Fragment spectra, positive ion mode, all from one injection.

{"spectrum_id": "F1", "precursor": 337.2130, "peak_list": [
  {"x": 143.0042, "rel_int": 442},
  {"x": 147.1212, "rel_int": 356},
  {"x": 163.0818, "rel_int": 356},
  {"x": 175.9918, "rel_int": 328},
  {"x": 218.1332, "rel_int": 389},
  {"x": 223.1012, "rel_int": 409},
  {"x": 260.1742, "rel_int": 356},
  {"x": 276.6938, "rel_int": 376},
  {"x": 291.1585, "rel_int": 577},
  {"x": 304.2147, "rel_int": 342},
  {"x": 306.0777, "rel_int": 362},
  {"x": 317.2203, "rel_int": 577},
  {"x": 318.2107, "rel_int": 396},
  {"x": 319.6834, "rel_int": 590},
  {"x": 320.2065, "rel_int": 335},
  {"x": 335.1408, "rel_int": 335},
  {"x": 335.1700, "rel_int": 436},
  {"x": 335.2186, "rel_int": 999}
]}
Ion formula probably C21H30NaO2+. Another ion of the same compound would help confirm this. Retention 221 s.

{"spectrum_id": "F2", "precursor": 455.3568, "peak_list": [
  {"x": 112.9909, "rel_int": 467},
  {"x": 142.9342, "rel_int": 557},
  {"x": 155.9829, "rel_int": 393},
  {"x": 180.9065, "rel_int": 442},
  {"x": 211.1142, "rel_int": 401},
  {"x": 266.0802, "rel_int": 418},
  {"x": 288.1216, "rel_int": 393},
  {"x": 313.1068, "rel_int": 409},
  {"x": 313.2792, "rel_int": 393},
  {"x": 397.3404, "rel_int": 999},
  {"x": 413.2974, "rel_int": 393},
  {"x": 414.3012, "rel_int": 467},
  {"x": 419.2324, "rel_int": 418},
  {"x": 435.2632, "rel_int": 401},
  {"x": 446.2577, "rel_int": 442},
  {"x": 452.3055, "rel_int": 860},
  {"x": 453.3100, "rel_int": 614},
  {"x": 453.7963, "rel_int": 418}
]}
Ion formula probably C30H47O3+. This scan alone may not settle the call. Retention 525 s.

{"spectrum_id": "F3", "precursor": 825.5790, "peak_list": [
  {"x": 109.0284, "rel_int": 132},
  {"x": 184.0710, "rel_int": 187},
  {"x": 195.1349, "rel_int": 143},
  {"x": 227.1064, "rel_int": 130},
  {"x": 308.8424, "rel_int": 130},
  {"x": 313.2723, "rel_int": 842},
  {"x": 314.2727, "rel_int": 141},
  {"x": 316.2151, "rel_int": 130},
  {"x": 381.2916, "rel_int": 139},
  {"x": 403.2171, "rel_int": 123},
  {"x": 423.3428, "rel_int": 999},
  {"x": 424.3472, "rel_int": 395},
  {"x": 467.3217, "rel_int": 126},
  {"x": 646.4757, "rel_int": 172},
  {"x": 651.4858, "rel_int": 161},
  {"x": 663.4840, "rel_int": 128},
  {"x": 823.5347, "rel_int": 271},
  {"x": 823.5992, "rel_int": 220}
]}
Fragment formulas: 313.2723 C19H37O3+, 195.1349 C7H19N2O4+, 184.0710 C5H15NO4P+, 109.0284 C6H5O2+. Ion formula probably C45H82N2O9P+. Retention 548 s.

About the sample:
Source: Cyanobacteria
Instrument: maXis
Preparation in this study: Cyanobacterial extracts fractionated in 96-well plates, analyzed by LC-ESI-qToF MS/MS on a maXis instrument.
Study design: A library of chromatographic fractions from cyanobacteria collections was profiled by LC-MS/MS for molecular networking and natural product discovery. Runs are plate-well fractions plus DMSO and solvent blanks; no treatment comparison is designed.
Method: LC-ESI-qToF MS/MS, maXis
Dataset: Cyanobacteria
